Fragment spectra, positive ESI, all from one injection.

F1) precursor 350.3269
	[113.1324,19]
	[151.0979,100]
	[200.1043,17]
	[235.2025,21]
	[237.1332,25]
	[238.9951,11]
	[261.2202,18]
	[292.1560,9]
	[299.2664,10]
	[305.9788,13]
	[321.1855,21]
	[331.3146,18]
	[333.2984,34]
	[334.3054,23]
Tentative composition C19H44NO4+. Elutes at 7.0 min.

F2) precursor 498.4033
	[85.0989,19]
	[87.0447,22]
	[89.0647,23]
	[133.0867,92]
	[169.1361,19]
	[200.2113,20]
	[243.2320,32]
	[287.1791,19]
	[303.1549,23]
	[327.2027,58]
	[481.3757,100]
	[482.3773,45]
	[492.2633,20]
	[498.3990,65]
Precursor loses NH3 to 481.3757. Low-mass fragments fit 87.0447 C4H7O2+. No formula scored well. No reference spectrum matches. Elutes at 6.5 min.

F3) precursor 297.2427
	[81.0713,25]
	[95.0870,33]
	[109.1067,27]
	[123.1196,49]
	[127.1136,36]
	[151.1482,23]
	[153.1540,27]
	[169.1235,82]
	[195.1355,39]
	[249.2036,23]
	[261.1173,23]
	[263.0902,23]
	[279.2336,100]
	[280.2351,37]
Ion formula C18H33O3+; adduct and structure open. Much of the strong signal is not assigned to this ion. Elutes at 6.6 min.

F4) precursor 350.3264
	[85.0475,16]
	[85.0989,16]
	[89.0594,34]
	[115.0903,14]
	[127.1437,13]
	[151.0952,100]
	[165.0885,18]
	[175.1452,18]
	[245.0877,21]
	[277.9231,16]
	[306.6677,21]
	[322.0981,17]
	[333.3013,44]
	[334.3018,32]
Tentative composition C19H44NO4+. Much of the strong signal is not assigned to this ion. Elutes at 7.1 min.

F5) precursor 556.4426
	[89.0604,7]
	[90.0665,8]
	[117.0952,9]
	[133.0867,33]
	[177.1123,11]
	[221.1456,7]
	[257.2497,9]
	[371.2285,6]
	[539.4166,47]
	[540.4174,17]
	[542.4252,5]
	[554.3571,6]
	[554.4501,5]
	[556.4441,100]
Ion C28H62NO9+, likely [M+NH4]+ of C28H58O9; structure open. Likely class: Organooxygen compounds. Estimated probability 0.90. Elutes at 6.8 min.
Peak formulas, by exact mass: 89.0604 C4H9O2+ | 133.0867 C6H13O3+ | 177.1123 C8H17O4+ | 371.2285 C16H35O9+ | 539.4166 C28H59O9+ | 556.4441 C28H62NO9+ (precursor)
Candidates for C28H58O9 [M+NH4]+, with the chance of each: Octaethylene glycol monododecyl ether, CCCCCCCCCCCCOCCOCCOCCOCCOCCOCCOCCOCCO 0.50 | something else 0.50

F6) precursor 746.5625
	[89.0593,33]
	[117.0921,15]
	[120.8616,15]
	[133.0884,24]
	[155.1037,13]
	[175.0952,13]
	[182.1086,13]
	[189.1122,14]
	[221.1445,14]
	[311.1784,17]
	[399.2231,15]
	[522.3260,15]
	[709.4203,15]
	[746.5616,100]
Tentative composition C37H80NO13+. Elutes at 6.7 min.

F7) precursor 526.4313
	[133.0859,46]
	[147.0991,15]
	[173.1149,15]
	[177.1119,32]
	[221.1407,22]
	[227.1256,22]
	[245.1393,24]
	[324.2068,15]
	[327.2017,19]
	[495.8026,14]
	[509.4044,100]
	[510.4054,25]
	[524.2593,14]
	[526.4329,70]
Tentative composition C27H60NO8+. This spectrum alone may not be enough to confirm it. Elutes at 6.9 min.

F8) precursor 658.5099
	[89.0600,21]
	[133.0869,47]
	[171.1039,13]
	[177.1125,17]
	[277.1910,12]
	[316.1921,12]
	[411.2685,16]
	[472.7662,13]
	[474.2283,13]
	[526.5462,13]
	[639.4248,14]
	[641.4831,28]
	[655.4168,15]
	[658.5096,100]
Tentative composition C33H72NO11+. Elutes at 6.8 min.

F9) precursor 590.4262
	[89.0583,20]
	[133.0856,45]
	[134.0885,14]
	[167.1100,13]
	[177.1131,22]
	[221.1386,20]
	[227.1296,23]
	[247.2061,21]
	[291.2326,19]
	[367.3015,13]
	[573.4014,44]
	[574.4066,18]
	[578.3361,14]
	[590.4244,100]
Tentative composition C31H60NO9+. Estimated probability 0.74. Elutes at 6.7 min.
Peak formulas, by exact mass: 227.1296 C15H17NO+• | 247.2061 C17H27O+ | 291.2326 C19H31O2+ | 573.4014 C31H57O9+ | 590.4244 C31H60NO9+ (precursor)

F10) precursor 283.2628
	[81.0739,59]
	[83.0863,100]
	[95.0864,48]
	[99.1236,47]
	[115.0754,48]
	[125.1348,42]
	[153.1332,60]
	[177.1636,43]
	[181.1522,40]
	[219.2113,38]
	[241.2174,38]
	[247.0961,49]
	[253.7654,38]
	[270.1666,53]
Tentative composition C18H35O2+. Much of the strong signal is not assigned to this ion. Elutes at 6.6 min.

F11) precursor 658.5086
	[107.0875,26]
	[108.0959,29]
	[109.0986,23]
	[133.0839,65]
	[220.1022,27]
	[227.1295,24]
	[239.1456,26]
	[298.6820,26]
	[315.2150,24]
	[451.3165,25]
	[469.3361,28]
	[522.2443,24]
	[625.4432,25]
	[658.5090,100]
Tentative composition C33H72NO11+. This scan alone may not settle the call. Elutes at 6.7 min.

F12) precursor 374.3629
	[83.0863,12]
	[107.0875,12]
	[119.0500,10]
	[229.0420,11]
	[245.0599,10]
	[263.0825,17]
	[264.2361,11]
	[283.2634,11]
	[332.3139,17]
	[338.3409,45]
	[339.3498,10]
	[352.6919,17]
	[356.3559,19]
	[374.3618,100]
Tentative composition C22H48NO3+. Elutes at 6.7 min.

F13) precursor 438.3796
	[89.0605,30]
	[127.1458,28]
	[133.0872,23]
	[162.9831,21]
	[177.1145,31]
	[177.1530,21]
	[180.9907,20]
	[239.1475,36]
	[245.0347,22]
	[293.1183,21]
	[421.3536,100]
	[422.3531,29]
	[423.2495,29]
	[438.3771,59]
Ion formula C23H52NO6+; adduct and structure open. This scan alone may not settle the call. Much of the strong signal is not assigned to this ion. Elutes at 7.0 min.

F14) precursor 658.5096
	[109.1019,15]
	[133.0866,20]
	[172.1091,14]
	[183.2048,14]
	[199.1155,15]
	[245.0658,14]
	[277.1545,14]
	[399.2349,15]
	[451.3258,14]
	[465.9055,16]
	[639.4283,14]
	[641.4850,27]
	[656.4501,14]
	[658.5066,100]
Tentative composition C33H72NO11+. This scan alone may not settle the call. Elutes at 6.8 min.

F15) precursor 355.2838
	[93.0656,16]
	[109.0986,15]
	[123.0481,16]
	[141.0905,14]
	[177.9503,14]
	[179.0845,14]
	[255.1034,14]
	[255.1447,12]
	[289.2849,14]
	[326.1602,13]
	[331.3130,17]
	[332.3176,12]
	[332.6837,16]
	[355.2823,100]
Tentative composition C19H40NaO4+. This ion alone may not settle the call. Elutes at 7.0 min.

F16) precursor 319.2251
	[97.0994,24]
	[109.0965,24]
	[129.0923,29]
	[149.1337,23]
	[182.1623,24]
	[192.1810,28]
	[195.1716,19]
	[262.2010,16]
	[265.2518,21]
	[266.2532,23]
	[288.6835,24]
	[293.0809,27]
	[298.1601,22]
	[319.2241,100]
Ion formula C18H32NaO3+; adduct and structure open. This ion alone may not settle the call. Elutes at 6.6 min.

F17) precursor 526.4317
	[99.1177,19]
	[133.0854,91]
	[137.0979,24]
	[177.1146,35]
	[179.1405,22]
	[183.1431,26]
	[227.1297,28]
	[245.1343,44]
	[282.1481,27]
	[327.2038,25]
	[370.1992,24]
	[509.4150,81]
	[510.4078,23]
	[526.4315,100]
Tentative composition C27H60NO8+. This spectrum alone may not be enough to confirm it. Elutes at 6.8 min.

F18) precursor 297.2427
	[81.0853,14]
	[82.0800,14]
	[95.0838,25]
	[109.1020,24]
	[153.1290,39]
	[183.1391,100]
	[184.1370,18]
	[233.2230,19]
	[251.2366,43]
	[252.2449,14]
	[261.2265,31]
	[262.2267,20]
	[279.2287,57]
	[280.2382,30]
Tentative composition C18H33O3+. This scan alone may not settle the call. Elutes at 6.6 min.

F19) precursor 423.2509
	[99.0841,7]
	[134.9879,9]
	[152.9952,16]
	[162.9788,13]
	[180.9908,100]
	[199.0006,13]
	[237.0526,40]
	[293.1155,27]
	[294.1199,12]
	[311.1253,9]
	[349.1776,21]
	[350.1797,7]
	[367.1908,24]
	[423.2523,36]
Tentative composition C20H40O7P+. This ion alone may not settle the call. Elutes at 7.0 min.

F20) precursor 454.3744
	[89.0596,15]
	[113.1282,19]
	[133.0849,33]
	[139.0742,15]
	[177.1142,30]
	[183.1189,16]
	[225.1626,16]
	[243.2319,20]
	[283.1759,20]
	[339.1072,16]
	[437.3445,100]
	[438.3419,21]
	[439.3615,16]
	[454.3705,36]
Ion formula C23H52NO7+; adduct and structure open. This scan alone may not settle the call. Elutes at 6.5 min.

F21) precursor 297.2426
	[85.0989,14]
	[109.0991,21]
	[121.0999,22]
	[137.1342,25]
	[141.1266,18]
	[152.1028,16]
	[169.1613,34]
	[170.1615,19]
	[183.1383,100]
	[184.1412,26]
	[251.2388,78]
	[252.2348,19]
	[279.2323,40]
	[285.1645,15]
Ion formula C18H33O3+; adduct and structure open. Much of the strong signal is not assigned to this ion. Elutes at 6.6 min.

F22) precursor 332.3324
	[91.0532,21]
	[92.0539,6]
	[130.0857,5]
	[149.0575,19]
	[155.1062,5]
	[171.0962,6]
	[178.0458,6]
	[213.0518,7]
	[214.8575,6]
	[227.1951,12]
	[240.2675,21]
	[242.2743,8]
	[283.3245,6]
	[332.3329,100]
Tentatively Benzyl-dimethyl-tetradecylammonium, CCCCCCCCCCCCCC[N+](C)(C)Cc1ccccc1 or a related isomer (C23H42N, [M]+). Elutes at 6.6 min.

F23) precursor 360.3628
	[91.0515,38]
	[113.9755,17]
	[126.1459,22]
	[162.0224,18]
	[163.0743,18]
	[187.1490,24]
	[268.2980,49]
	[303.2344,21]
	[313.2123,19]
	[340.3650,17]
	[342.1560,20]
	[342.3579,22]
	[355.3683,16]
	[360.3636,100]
Ion formula C25H46N+; adduct and structure open. Much of the strong signal is not assigned to this ion. Elutes at 7.2 min.

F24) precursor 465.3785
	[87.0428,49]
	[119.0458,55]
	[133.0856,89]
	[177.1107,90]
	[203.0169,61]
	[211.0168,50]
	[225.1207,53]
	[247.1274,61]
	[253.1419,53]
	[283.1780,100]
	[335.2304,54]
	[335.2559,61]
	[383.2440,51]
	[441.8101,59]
Tentative composition C25H53O7+. This spectrum alone may not be enough to confirm it. Much of the strong signal is not assigned to this ion. Elutes at 7.1 min.

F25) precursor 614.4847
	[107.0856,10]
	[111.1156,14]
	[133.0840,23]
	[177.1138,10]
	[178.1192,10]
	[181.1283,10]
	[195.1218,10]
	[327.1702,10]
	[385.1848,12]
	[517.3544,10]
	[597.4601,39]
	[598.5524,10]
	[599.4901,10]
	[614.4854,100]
Tentative composition C31H68NO10+. Elutes at 6.8 min.

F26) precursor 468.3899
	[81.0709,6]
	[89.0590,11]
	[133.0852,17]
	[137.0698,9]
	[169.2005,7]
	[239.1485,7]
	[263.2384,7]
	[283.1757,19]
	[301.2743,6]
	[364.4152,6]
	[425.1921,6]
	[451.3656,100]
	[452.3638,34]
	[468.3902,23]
Tentative composition C24H54NO7+. This scan alone may not settle the call. Elutes at 6.9 min.

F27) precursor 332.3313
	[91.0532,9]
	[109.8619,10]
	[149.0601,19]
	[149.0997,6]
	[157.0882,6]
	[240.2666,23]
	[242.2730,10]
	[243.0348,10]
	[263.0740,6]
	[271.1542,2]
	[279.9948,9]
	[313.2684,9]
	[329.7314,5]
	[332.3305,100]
Ion formula C23H42N+; adduct and structure open. Elutes at 6.6 min.

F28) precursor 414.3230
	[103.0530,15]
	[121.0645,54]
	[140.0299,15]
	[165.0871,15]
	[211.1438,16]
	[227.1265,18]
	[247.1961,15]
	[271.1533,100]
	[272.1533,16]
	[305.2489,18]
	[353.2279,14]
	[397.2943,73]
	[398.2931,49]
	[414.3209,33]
Low-mass fragments fit 121.0645 C8H9O+. Tentative formulas, best first: C23H44NO5+ (score 0.35, explains 35%). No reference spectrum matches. Elutes at 6.7 min.

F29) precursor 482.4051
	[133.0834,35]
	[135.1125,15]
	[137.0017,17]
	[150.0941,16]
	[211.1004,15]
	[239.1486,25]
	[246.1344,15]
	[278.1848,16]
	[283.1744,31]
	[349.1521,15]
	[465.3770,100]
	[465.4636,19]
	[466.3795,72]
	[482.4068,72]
Ion formula C25H56NO7+; adduct and structure open. This scan alone may not settle the call. Elutes at 6.9 min.

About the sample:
Species: Homo sapiens
MS platform: maXis
Extract: ethanol-water (1:1)
Clinical group: healthy
Material: skin swab
Method: C18 reverse phase, ESI positive, maXis
Project: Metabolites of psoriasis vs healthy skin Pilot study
